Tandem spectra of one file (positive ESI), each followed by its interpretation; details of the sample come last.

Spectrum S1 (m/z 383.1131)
strong (>30%): 286.0471 [C15H10O6+•] 287.0551 [C15H11O6+] 383.1125 [precursor]
medium (5-30%): 257.0439 [C14H9O5+] 285.0394 [C15H9O6+]
weak (<5%): 365.1038
Interpretation: Ion C21H19O7+, likely [M+H]+ of C21H18O7; structure open. Likely class: Flavonoids. Retention time: 5.0 min.

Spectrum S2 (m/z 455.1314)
strong (>30%): 229.0471 [C11H10NaO4+] 437.1205 [C22H22NaO8+]
medium (5-30%): 197.0209 [C10H6NaO3+] 198.0287 [C10H7NaO3+•] 199.0365 [C10H8NaO3+] 231.0627 [C11H12NaO4+] 373.0681 377.0999 [C20H18NaO6+] 405.0943 423.1050 [C21H20NaO8+] 455.1317 [precursor]
weak (<5%): 247.0566 345.0722
Interpretation: Ion formula probably C22H24NaO9+. Retention time: 4.6 min.

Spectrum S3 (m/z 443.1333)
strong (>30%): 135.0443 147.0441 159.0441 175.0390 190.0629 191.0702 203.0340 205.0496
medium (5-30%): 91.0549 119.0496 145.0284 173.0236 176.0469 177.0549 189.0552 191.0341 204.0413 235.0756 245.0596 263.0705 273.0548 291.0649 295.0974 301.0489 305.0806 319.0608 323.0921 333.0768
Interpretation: Losses from the precursor: C6H12O6 to 263.0705. Low-mass fragments fit 91.0549 C7H7+. Formula: undetermined. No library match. Retention time: 4.8 min.

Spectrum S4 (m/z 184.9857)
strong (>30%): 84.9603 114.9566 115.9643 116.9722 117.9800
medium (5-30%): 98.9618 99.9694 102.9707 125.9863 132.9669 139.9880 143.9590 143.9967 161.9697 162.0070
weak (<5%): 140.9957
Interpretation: Likely inorganic or metal-containing ion. Retention time: 5.0 min.

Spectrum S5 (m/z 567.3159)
strong (>30%): 567.3154 [precursor]
medium (5-30%): 283.1514 [C13H24NaO5+] 339.1779 [C16H28NaO6+]
weak (<5%): 81.0343 [C5H5O+] 81.0709 [C6H9+] 147.1172 149.0963 193.1235 [C12H17O2+] 233.1143 251.1265 [C12H20NaO4+] 267.1592 [C15H23O4+] 307.1534 311.3203 331.1656 549.2717
Interpretation: Ion C28H48NaO10+, likely [M+Na]+ of C28H48O10; structure open. A better scan would help confirm this. Retention time: 4.7 min.

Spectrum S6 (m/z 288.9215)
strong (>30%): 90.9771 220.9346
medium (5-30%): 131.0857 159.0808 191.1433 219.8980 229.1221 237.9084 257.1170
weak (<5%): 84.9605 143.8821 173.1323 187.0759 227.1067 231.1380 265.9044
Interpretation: Likely inorganic or metal-containing ion. Retention time: 4.6 min.

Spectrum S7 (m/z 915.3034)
strong (>30%): 229.0470 [C11H10NaO4+] 437.1205 [C22H22NaO8+] 469.1468 [C23H26NaO9+]
medium (5-30%): 197.0210 [C10H6NaO3+] 198.0291 199.0367 [C10H8NaO3+] 231.0624 [C11H12NaO4+] 373.0671 391.1146 [C21H20NaO6+] 405.0945 [C21H18NaO7+] 419.1110 [C22H20NaO7+] 451.1357 [C23H24NaO8+]
weak (<5%): 377.0984 395.1482 423.1407 [C22H24NaO7+]
Interpretation: Ion formula probably C46H52NaO18+. Retention time: 4.8 min.

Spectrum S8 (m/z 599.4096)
strong (>30%): 165.0909 [C10H13O2+] 203.1435 [C14H19O+] 221.1535 [C14H21O2+]
medium (5-30%): 93.0707 [C7H9+] 95.0862 [C7H11+] 105.0707 [C8H9+] 119.0862 [C9H11+] 121.1017 [C9H13+] 123.0805 [C8H11O+] 131.0869 135.0811 [C9H11O+] 137.0967 [C9H13O+] 147.0813 [C10H11O+] 151.0760 [C9H11O2+] 157.1019 [C12H13+] 159.1169 [C12H15+] 163.1118 [C11H15O+] 171.1172 [C13H15+] 183.1175 [C14H15+] 185.1332 [C14H17+] 210.1995 247.1710 287.2008 [C19H27O2+] 317.7724 339.2915 379.3688 572.9366 599.4108 [precursor]
Interpretation: Ion formula probably C40H55O4+. Retention time: 5.3 min.

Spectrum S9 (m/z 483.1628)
strong (>30%): 217.0836 [C11H14NaO3+] 245.0784 [C12H14NaO4+] 451.1364 [C23H24NaO8+] 483.1631 [precursor]
medium (5-30%): 198.0289 [C10H7NaO3+•] 213.0520 [C11H10NaO3+] 244.0701 391.1148 [C21H20NaO6+] 395.1461 [C21H24NaO6+] 419.1108 423.1417 [C22H24NaO7+]
weak (<5%): 229.0474 363.1217 [C20H20NaO5+] 387.0841
Interpretation: Ion formula probably C24H28NaO9+. Retention time: 5.2 min.
Candidates for C24H28O9 [M+Na]+, with the chance of each: COC(=O)C=CC1=CC2C(=O)C(OC)(OC)C1C(C(=O)OC)C2c1ccc(OC)c(OC)c1: 36% | none of these: 64%

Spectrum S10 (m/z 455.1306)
strong (>30%): 229.0475 [C11H10NaO4+] 437.1223 [C22H22NaO8+]
medium (5-30%): 197.0214 [C10H6NaO3+] 198.0298 [C10H7NaO3+•] 199.0367 [C10H8NaO3+] 231.0631 [C11H12NaO4+] 256.2229 373.0701 377.1010 [C20H18NaO6+] 381.1344 [C22H21O6+] 405.0989 423.1058 [C21H20NaO8+] 443.0752 455.1311 [precursor]
Interpretation: Ion formula probably C22H24NaO9+. Retention time: 5.1 min.

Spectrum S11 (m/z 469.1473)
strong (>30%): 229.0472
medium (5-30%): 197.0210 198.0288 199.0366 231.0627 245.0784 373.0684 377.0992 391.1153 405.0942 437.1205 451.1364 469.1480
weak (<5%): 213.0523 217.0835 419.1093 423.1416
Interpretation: Losses from the precursor: H2O to 451.1364. Formula candidates: C23H26NaO9+ (score 0.82, explains 98%). The first would be C23H26O9 as [M+Na]+. If C23H26NaO9+: fragment formulas: 451.1364 C23H24NaO8+, 437.1205 C22H22NaO8+, 391.1153 C21H20NaO6+, 377.0992 C20H18NaO6+, 245.0784 C12H14NaO4+, 231.0627 C11H12NaO4+, 229.0472 C11H10NaO4+, 199.0366 C10H8NaO3+, 197.0210 C10H6NaO3+. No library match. Retention time: 5.0 min.

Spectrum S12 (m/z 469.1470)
strong (>30%): 198.0288 [C10H7NaO3+•] 229.0472 [C11H10NaO4+] 245.0785 [C12H14NaO4+] 391.1152 [C21H20NaO6+] 395.1465 [C21H24NaO6+] 419.1101 423.1413 [C22H24NaO7+] 437.1207 [C22H22NaO8+] 451.1363 [C23H24NaO8+]
medium (5-30%): 197.0210 [C10H6NaO3+] 199.0366 [C10H8NaO3+] 202.0601 213.0523 [C11H10NaO3+] 217.0836 [C11H14NaO3+] 231.0628 [C11H12NaO4+] 239.1065 [C16H15O2+] 243.0627 [C12H12NaO4+] 244.0706 [C12H13NaO4+•] 261.0733 [C12H14NaO5+] 267.1017 [C17H15O3+] 299.1279 [C18H19O4+] 321.1097 [C18H18NaO4+] 359.0895 363.1203 [C20H20NaO5+] 373.0675 387.0840 405.0915 469.1469 [precursor]
Interpretation: Ion formula probably C23H26NaO9+. May be an in-source fragment. Retention time: 4.6 min.

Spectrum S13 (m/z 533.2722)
strong (>30%): 249.1096 [C12H18NaO4+] 533.2718 [precursor]
medium (5-30%): 118.8356 169.0144 [C7H5O5+] 237.9838 305.1353 385.1172
weak (<5%): 115.9614 192.7902
Interpretation: Ion formula probably C27H42NaO9+. Retention time: 4.9 min.

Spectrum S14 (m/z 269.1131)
strong (>30%): 269.1126 [precursor]
medium (5-30%): 81.0705 [C6H9+] 93.0703 [C7H9+] 95.0860 [C7H11+] 107.0859 [C8H11+] 109.1016 [C8H13+] 125.0965 [C8H13O+] 133.1016 [C10H13+] 149.1326 [C11H17+] 215.1788 233.1906 251.2005
weak (<5%): 79.0552 [C6H7+] 83.0861 [C6H11+] 85.0652 [C5H9O+] 97.1015 [C7H13+] 119.0856 [C9H11+] 121.1014 [C9H13+] 123.1166 [C9H15+] 135.1169 [C10H15+] 137.0947 159.1176 173.1333
Interpretation: Ion formula probably C12H17N2O5+. This spectrum alone may not be enough to confirm it. Retention time: 4.8 min.

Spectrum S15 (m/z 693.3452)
strong (>30%): 693.3462 [precursor]
medium (5-30%): 465.2097 [C22H34NaO9+] 469.2063
weak (<5%): 79.0552 [C6H7+] 85.0287 [C4H5O2+] 91.0549 [C7H7+] 92.0256 [C6H4O+•] 160.1471 230.1809 565.5706
Interpretation: Ion formula probably C34H54NaO13+. A better scan would help confirm this. Retention time: 4.7 min.

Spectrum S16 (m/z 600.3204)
strong (>30%): 81.0705 [C6H9+] 95.0860 [C7H11+] 105.0703 [C8H9+] 107.0858 [C8H11+] 109.1015 [C8H13+] 119.0858 [C9H11+] 121.1014 [C9H13+] 133.1013 [C10H13+] 145.1012 [C11H13+] 147.1168 [C11H15+] 149.1327 [C11H17+] 159.1170 [C12H15+] 161.1325 [C12H17+] 171.1166 [C13H15+] 173.1326 [C13H17+] 185.1327 [C14H17+] 187.1483 [C14H19+] 189.1639 [C14H21+] 197.1330 [C15H17+] 199.1483 [C15H19+] 201.1643 [C15H21+] 207.1744 [C14H23O+] 253.1432 [C14H21O4+] 467.3152 485.3250
medium (5-30%): 131.0856 [C10H11+] 215.1429 [C15H19O+] 449.3056
Interpretation: Ion C30H50NO9S+, likely [M+NH4]+ of C30H46O9S; structure open. Retention time: 4.9 min.

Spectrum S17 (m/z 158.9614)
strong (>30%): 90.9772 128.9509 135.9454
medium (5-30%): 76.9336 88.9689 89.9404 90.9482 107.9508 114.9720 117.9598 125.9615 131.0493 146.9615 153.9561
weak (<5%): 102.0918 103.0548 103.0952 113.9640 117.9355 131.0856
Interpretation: Likely inorganic or metal-containing ion. Retention time: 4.8 min.

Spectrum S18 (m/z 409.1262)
strong (>30%): 229.0473 [C11H10NaO4+] 409.1260 [precursor]
medium (5-30%): 197.0213 [C10H6NaO3+] 198.0293 [C10H7NaO3+•] 202.0609 [C10H11NaO3+•] 203.0675 [C10H12NaO3+] 230.0556 [C11H11NaO4+•] 304.1071 [C18H17NaO3+•] 321.1127 [C20H17O4+] 348.0979 [C19H17NaO5+•] 349.1050 [C19H18NaO5+] 353.1347 363.1235
weak (<5%): 82.0742 176.7877 338.3661 346.7838
Interpretation: Ion C21H22NaO7+, likely [M+Na]+ of C21H22O7; structure open. Retention time: 5.3 min.

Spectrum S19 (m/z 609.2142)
strong (>30%): 215.0161 [C6H8NaO7+] 417.1867
medium (5-30%): 81.0705 [C6H9+] 93.0702 [C7H9+] 105.0704 [C8H9+] 107.0860 [C8H11+] 109.1012 [C8H13+] 119.0854 [C9H11+] 169.0107 [C5H6NaO5+] 285.1842 301.0720 [C16H13O6+] 609.2111 [precursor]
weak (<5%): 106.8662
Interpretation: Ion C27H38NaO14+, likely [M+Na]+ of C27H38O14; structure open. Another ion of the same compound would help confirm this. Retention time: 4.6 min.

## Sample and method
Sample origin: Stachytarpheta cayennensis
Mass spectrometer: Q Exactive
This injection: latitude and longitude as deposited: 21.63 N, 158.05 W; extract: methanol-water (4:1); method: C18 reverse phase, positive mode, Q Exactive; material: plant
Data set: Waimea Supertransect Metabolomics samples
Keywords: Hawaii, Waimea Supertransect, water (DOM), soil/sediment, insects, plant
